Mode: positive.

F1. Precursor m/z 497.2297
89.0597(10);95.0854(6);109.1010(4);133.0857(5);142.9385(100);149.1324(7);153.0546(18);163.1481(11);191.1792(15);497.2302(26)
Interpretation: Fragments with one fitting formula: 163.1481 C12H19+, 149.1324 C11H17+, 95.0854 C7H11+, 89.0597 C4H9O2+. Observed at 322 s.

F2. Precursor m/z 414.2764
57.0704(15) "C4H9+";69.0704(5) "C5H9+";71.0859(13) "C5H11+";73.0286(5) "C3H5O2+";75.0443(18) "C3H7O2+";81.0701(7) "C6H9+";85.1013(12) "C6H13+";86.0964(69) "C5H12N+";87.0442(11) "C4H7O2+";89.0596(63);95.0855(4) "C7H11+";107.0493(4) "C7H7O+";109.1012(6) "C8H13+";112.9997(60) "C3H6KO2+";114.0035(5);115.0039(18);119.0860(5) "C9H11+";121.1018(6) "C9H13+";123.1165(5) "C9H15+";132.1018(100) "C6H14NO2+";133.0859(38);177.1121(4)
Interpretation: Tentatively the lipid NAE 22:4 (C24H41NO2, [M+K]+). This ion alone may not settle the call. (p = 0.56). Observed at 322 s.

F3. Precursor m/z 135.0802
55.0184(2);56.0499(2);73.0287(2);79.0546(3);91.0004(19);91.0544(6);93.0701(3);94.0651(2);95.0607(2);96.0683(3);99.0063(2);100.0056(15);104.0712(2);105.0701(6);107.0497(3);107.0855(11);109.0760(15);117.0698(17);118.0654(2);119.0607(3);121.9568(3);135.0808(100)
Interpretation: C9H11O+; most likely C9H10O as [M+H]+. No structure assigned. Observed at 322 s.

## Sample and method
Source given for the study: environmental samples
Instrument: Q Exactive
Preparation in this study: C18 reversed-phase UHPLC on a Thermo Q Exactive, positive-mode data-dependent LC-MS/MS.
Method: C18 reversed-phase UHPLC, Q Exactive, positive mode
Data set: EMP 500 Metabolomics
